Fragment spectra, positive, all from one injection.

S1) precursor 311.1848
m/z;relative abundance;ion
81.070;3;
83.050;3;
93.070;2;
95.086;3;
109.101;2;
111.044;10;C6H7O2+
125.060;4;
153.054;15;C8H9O3+
163.112;3;
181.049;4;C9H9O4+
181.122;7;C11H17O2+
191.106;9;C12H15O2+
209.117;100;C12H17O3+
237.112;72;C13H17O4+ loss of C4H10O
255.122;16;C13H19O5+ loss of C4H8
293.174;7;
293.210;2;
311.184;7;C17H27O5+ precursor
Identity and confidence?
Likely formula C17H26O5 ([M+H]+, ion C17H27O5+). RT 656 s.

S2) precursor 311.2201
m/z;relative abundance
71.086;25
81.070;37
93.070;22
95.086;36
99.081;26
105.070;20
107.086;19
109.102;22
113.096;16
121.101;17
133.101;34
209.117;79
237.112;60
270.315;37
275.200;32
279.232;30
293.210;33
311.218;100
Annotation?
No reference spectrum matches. Formula: undetermined. Mass differences fit H2O to 293.210, 2 H2O to 275.200. By mass alone: 133.101 C10H13+, 121.101 C9H13+, 113.096 C7H13O+, 109.102 C8H13+, 107.086 C8H11+, 105.070 C8H9+, 99.081 C6H11O+, 95.086 C7H11+, 93.070 C7H9+, 81.070 C6H9+. RT 660 s.

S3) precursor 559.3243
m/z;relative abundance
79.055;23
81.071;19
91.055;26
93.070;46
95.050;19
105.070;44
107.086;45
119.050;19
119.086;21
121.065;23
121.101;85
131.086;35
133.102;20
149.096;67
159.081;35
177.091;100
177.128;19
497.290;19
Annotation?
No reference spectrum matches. Formula: undetermined. By mass alone: 149.096 C10H13O+, 133.102 C10H13+, 131.086 C10H11+, 121.101 C9H13+, 121.065 C8H9O+, 119.086 C9H11+, 107.086 C8H11+, 105.070 C8H9+, 93.070 C7H9+. RT 708 s.

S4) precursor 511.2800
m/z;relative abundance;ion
81.070;30;C6H9+
93.070;32;C7H9+
100.040;46;C4H6NO2+
109.102;47;C8H13+
139.087;38;C7H11N2O+
140.068;81;
154.050;30;C7H8NO3+
183.077;32;C8H11N2O3+
251.179;34;C19H23+
352.188;31;C19H28O6+•
386.122;44;
402.205;36;C23H30O6+•
420.217;78;C26H30NO4+ loss of C3H9NO2
438.227;45;C26H32NO5+ loss of C3H7NO
457.247;31;C26H35NO6+•
475.258;100;
493.267;94;
511.278;68;C29H39N2O6+ precursor
Identity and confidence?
Likely formula C29H38N2O6 ([M+H]+, ion C29H39N2O6+). A better scan would help confirm this. RT 694 s.

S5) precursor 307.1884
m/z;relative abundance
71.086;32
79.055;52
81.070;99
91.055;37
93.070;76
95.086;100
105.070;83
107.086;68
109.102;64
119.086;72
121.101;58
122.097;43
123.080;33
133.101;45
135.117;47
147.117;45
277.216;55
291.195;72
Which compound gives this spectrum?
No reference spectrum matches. Formula: undetermined. By mass alone: 135.117 C10H15+, 123.080 C8H11O+, 122.097 C8H12N+, 121.101 C9H13+, 109.102 C8H13+, 107.086 C8H11+, 105.070 C8H9+, 95.086 C7H11+, 93.070 C7H9+, 91.055 C7H7+, 81.070 C6H9+, 79.055 C6H7+. Often a marker: 91.055 (benzyl or tropylium); isomers are possible. RT 661 s.

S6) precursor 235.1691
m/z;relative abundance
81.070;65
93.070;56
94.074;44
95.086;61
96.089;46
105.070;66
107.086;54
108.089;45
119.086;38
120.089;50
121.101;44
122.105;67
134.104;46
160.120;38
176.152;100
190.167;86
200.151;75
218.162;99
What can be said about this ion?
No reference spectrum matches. Formula: undetermined. By mass alone: 121.101 C9H13+, 119.086 C9H11+, 107.086 C8H11+, 105.070 C8H9+, 95.086 C7H11+, 93.070 C7H9+, 81.070 C6H9+. RT 653 s.

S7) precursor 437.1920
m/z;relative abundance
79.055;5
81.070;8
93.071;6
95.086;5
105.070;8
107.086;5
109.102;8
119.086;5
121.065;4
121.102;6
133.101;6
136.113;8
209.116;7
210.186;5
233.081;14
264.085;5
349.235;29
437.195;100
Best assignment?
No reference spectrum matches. Formula: undetermined. By mass alone: 133.101 C10H13+, 121.102 C9H13+, 121.065 C8H9O+, 119.086 C9H11+, 109.102 C8H13+, 107.086 C8H11+, 105.070 C8H9+, 95.086 C7H11+, 93.071 C7H9+, 81.070 C6H9+. RT 701 s.

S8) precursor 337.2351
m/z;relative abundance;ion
72.081;23;
79.055;30;C6H7+
81.071;91;C6H9+
83.086;62;C6H11+
91.055;29;C7H7+
93.070;51;C7H9+
95.086;100;C7H11+
97.065;25;C6H9O+
97.102;45;C7H13+
105.070;79;C8H9+
107.086;48;C8H11+
109.102;51;C8H13+
119.049;22;C8H7O+
121.101;42;C9H13+
135.117;26;C10H15+
183.085;22;
197.115;30;C9H18NaO3+
203.066;28;
What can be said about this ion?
Best ion formula, uncertain: C18H34NaO4+. The call may need more than this one scan. RT 706 s.

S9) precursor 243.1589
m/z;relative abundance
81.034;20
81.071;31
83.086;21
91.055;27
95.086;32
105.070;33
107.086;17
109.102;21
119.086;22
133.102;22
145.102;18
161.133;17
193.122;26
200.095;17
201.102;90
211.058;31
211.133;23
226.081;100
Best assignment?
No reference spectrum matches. Formula: undetermined. Mass differences fit CH4O to 211.133. By mass alone: 109.102 C8H13+, 107.086 C8H11+, 95.086 C7H11+, 83.086 C6H11+, 81.071 C6H9+, 81.034 C5H5O+. RT 674 s.

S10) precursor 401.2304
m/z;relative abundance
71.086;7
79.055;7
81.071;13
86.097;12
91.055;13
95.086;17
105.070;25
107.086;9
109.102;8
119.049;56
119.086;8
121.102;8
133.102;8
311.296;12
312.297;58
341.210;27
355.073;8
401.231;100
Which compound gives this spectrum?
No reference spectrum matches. Formula: undetermined. Mass differences fit C2H4O2 to 341.210. By mass alone: 133.102 C10H13+, 121.102 C9H13+, 119.086 C9H11+, 109.102 C8H13+, 107.086 C8H11+, 105.070 C8H9+, 95.086 C7H11+, 91.055 C7H7+. Often a marker: 91.055 (benzyl or tropylium); isomers are possible. RT 687 s.

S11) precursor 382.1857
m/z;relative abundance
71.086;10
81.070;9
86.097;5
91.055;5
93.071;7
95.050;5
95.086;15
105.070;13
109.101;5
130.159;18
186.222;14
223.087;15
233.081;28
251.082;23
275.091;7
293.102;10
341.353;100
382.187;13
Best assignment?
Composition C19H28NO7+; not identified further. A better scan would help confirm this. RT 669 s.

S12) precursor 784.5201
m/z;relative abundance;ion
81.070;15;C6H9+
95.086;13;C7H11+
107.086;65;C8H11+
109.065;17;C7H9O+
109.102;15;C8H13+
123.081;32;C8H11O+
125.096;100;C8H13O+
135.080;19;C9H11O+
149.096;69;C10H13O+
153.091;39;C9H13O2+
171.102;19;C9H15O3+
184.073;19;C9H12O4+•
247.169;19;C16H23O2+
449.290;13;C26H41O6+
503.336;14;
639.425;18;C39H59O7+
657.437;18;C39H61O8+
717.458;14;C41H65O10+ loss of CH9NO2
Annotation?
[M+NH4]+ of C42H70O12; a weak lead is COC1CC(CC2CCC(C)C(C(C)C(=O)O)O2)OC2(OC(C)(C3CCC(C)(C4OC(C5OC(O)(COC(C)=O)C(C)CC5C)CC4C)O3)CC2C)C1C or something close to it. RT 767 s.
Ranked candidates for C42H70O12 [M+NH4]+: COC1CC(CC2CCC(C)C(C(C)C(=O)O)O2)OC2(OC(C)(C3CCC(C)(C4OC(C5OC(O)(COC(C)=O)C(C)CC5C)CC4C)O3)CC2C)C1C, p=25%; not listed, p=75%

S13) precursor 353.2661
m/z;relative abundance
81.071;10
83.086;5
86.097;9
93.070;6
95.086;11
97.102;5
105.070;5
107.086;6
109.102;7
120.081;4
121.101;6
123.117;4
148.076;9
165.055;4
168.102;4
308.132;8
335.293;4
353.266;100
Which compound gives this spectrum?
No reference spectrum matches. Formula: undetermined. By mass alone: 148.076 C9H10NO+, 123.117 C9H15+, 121.101 C9H13+, 120.081 C8H10N+, 109.102 C8H13+, 107.086 C8H11+, 105.070 C8H9+, 97.102 C7H13+, 95.086 C7H11+, 93.070 C7H9+, 86.097 C5H12N+, 83.086 C6H11+. Often a marker: 120.081 (phenylalanine immonium), 86.097 (leucine or isoleucine immonium); isomers are possible. RT 764 s.

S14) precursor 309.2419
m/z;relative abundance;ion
79.055;47;C6H7+
81.070;87;C6H9+
91.055;47;C7H7+
93.070;59;C7H9+
95.086;94;C7H11+
105.070;44;C8H9+
107.086;69;C8H11+
109.101;74;C8H13+
121.101;40;C9H13+
133.101;53;C10H13+
201.091;69;
229.086;82;
237.067;41;
265.062;70;
270.315;100;
275.200;70;C18H27O2+ loss of CH6O
293.057;69;
293.210;68;
Which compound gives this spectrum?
Composition C19H33O3+; not identified further. RT 666 s.

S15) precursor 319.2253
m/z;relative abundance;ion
79.055;69;C6H7+
81.070;97;C6H9+
91.055;55;C7H7+
93.070;84;C7H9+
95.086;75;C7H11+
105.070;89;C8H9+
107.050;100;C7H7O+
107.086;52;C8H11+
109.101;38;C8H13+
117.070;38;C9H9+
119.086;51;C9H11+
121.101;73;C9H13+
131.086;42;C10H11+
133.065;57;C9H9O+
133.101;30;C10H13+
135.117;33;C10H15+
177.164;45;C13H21+
303.231;98;
Annotation?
Best ion formula, uncertain: C20H31O3+. RT 716 s.

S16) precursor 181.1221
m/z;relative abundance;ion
79.055;12;C6H7+
81.070;14;C6H9+
91.055;7;C7H7+ loss of C4H10O2
93.070;17;C7H9+ loss of C4H8O2
95.086;18;C7H11+ loss of C4H6O2
98.962;8;
107.086;20;C8H11+ loss of C3H6O2
111.081;27;C7H11O+ loss of C4H6O
116.972;100;
121.065;9;C8H9O+ loss of C3H8O
121.101;18;C9H13+ loss of C2H4O2
123.081;13;C8H11O+ loss of C3H6O
125.060;9;C7H9O2+ loss of C4H8
135.117;27;C10H15+ loss of CH2O2
139.988;29;
148.962;9;
153.127;17;C10H17O+ loss of CO
181.122;96;C11H17O2+ precursor
Identity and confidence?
Likely formula C11H16O2 ([M+H]+, ion C11H17O2+). RT 667 s.

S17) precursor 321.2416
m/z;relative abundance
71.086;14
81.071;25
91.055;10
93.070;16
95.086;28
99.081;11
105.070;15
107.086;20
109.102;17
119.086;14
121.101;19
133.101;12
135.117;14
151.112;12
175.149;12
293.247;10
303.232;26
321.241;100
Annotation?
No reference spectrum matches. Formula: undetermined. Mass differences fit H2O to 303.232, CO to 293.247. By mass alone: 151.112 C10H15O+, 135.117 C10H15+, 133.101 C10H13+, 121.101 C9H13+, 119.086 C9H11+, 109.102 C8H13+, 107.086 C8H11+, 105.070 C8H9+, 99.081 C6H11O+, 95.086 C7H11+, 93.070 C7H9+, 91.055 C7H7+. Often a marker: 91.055 (benzyl or tropylium); isomers are possible. RT 747 s.

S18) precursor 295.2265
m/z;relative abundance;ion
71.086;67;C5H11+
79.055;18;C6H7+
81.070;65;C6H9+
85.102;24;C6H13+
93.070;26;C7H9+
95.086;57;C7H11+
99.081;74;C6H11O+
107.086;22;C8H11+
109.102;23;C8H13+
113.096;28;C7H13O+
121.101;23;C9H13+
133.101;19;C10H13+
147.117;45;C11H15+
163.148;20;C12H19+
165.127;18;C11H17O+
243.211;21;
261.221;34;
279.232;100;
Annotation?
Composition C18H31O3+; not identified further. RT 682 s.

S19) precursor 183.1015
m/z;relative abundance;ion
81.034;14;C5H5O+
81.070;21;C6H9+
83.050;11;C5H7O+
95.086;13;C7H11+ loss of C3H4O3
105.034;9;C7H5O+ loss of C3H10O2
105.070;7;C8H9+ loss of C2H6O3
107.086;8;C8H11+ loss of C2H4O3
109.102;26;C8H13+ loss of C2H2O3
111.044;12;C6H7O2+ loss of C4H8O
113.964;33;
118.968;44;
123.081;15;C8H11O+ loss of C2H4O2
123.117;9;
131.974;23;
133.101;8;
141.983;12;
165.091;100;C10H13O2+ loss of H2O
183.103;57;C10H15O3+ precursor
Best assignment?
Likely formula C10H14O3 ([M+H]+, ion C10H15O3+). RT 702 s.

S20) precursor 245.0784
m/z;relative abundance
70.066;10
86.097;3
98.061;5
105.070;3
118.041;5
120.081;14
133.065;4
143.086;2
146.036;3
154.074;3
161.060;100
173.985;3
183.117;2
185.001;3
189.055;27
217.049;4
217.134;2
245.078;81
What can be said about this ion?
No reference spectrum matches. Formula: undetermined. By mass alone: 98.061 C5H8NO+. RT 651 s.

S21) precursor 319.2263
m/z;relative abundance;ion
81.070;83;C6H9+
91.055;60;C7H7+
93.070;80;C7H9+
95.086;79;C7H11+
105.070;75;C8H9+
107.086;71;C8H11+
109.101;47;C8H13+
119.086;50;C9H11+
121.065;47;C8H9O+
121.101;53;C9H13+
133.101;54;C10H13+
231.102;52;
233.080;63;
235.060;61;
259.096;66;
277.107;56;
280.102;100;
303.232;77;
Annotation?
Likely formula C20H30O3 ([M+H]+, ion C20H31O3+). RT 689 s.

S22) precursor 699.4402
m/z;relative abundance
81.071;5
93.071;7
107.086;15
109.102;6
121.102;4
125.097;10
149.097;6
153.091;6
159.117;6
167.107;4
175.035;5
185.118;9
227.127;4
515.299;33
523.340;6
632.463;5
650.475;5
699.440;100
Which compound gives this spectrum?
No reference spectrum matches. Formula: undetermined. By mass alone: 167.107 C10H15O2+, 159.117 C12H15+, 153.091 C9H13O2+, 149.097 C10H13O+, 125.097 C8H13O+, 121.102 C9H13+, 107.086 C8H11+. RT 769 s.

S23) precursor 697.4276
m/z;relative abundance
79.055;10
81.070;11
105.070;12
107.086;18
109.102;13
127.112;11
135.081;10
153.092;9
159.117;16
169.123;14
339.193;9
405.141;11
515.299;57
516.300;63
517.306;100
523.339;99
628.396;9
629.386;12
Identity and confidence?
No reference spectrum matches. Formula: undetermined. By mass alone: 169.123 C10H17O2+, 159.117 C12H15+, 135.081 C9H11O+, 127.112 C8H15O+, 109.102 C8H13+, 107.086 C8H11+, 105.070 C8H9+, 81.070 C6H9+. RT 752 s.

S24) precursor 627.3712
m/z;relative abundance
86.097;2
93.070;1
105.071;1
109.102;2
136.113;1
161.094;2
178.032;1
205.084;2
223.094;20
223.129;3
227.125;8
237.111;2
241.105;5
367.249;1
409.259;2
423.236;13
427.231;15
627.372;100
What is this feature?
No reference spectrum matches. Formula: undetermined. By mass alone: 136.113 C9H14N+, 109.102 C8H13+, 93.070 C7H9+. RT 678 s.

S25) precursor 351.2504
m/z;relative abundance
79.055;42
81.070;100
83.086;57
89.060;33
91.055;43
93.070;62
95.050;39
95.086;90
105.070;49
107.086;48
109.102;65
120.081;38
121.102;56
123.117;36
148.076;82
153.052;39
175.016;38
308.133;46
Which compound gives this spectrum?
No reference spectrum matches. Formula: undetermined. By mass alone: 123.117 C9H15+, 121.102 C9H13+, 120.081 C8H10N+, 109.102 C8H13+, 107.086 C8H11+, 105.070 C8H9+, 95.086 C7H11+, 95.050 C6H7O+, 93.070 C7H9+, 91.055 C7H7+, 89.060 C4H9O2+, 81.070 C6H9+, 79.055 C6H7+. Often a marker: 120.081 (phenylalanine immonium), 91.055 (benzyl or tropylium), 89.060 (polyethylene glycol unit); isomers are possible. RT 745 s.

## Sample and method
Instrument: Q Exactive
Extract: ethyl acetate
Medium: modified YMS agar
Run type: medium control
Title: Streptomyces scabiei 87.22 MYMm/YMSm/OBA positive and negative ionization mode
Tags: plant pathogen Streptomyces scabiei
Repository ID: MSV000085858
